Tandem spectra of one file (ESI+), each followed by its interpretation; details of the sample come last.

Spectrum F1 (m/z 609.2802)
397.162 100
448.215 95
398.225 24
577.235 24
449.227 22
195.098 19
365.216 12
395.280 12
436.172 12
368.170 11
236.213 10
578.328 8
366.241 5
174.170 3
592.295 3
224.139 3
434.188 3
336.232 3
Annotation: [M+H]+ of C33H40N2O9; best candidate, uncertain: Reserpine, COC(=O)C1C2CC3c4[nH]c5cc(OC)ccc5c4CCN3CC2CC(OC(=O)c2cc(OC)c(OC)c(OC)c2)C1OC. A better scan would help confirm this. Eluted at 2.8 min. Collision energy 35.
Annotated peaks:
  m/z 449.227 C23H33N2O7+
  m/z 368.170 C18H26NO7+
  m/z 366.241 C24H32NO2+
  m/z 365.216 C17H33O8+
  m/z 195.098 C6H15N2O5+
Chance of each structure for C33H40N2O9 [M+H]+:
  57% Reserpine, COC(=O)C1C2CC3c4[nH]c5cc(OC)ccc5c4CCN3CC2CC(OC(=O)c2cc(OC)c(OC)c(OC)c2)C1OC
  19% Methoserpidine, COC(=O)C1C2CC3c4[nH]c5ccc(OC)cc5c4CCN3CC2CC(OC(=O)c2cc(OC)c(OC)c(OC)c2)C1OC
  24% something else

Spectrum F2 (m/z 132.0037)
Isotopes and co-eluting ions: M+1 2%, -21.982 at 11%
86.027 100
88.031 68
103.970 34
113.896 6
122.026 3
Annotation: Reads as inorganic or metal-containing ion. A better scan would help confirm this. Eluted at 2.8 min. Collision energy 35.

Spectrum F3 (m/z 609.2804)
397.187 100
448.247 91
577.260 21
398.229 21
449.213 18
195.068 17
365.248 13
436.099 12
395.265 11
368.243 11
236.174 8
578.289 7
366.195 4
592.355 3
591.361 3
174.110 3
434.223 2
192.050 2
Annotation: Tentative composition C33H41N2O9+. A better scan would help confirm this. Eluted at 2.8 min. Collision energy 35.
Annotated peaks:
  m/z 577.260 C32H37N2O8+
  m/z 448.247 C28H34NO4+
  m/z 436.099 C23H18NO8+
  m/z 397.187 C20H29O8+
  m/z 368.243 C20H34NO5+
  m/z 365.248 C25H33O2+
Chance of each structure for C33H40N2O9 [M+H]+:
  30% Reserpine, COC(=O)C1C2CC3c4[nH]c5cc(OC)ccc5c4CCN3CC2CC(OC(=O)c2cc(OC)c(OC)c(OC)c2)C1OC
  9% Methoserpidine, COC(=O)C1C2CC3c4[nH]c5ccc(OC)cc5c4CCN3CC2CC(OC(=O)c2cc(OC)c(OC)c(OC)c2)C1OC
  61% something else

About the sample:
Source given for the study: Cucurbita maxima
Instrument: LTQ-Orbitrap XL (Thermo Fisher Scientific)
Sample: organism: Cucurbita maxima; isolate: KDRI2022_SE67_CM0001; tissue: fruit
Study: LC-MS analysis of boiled squash
Accession: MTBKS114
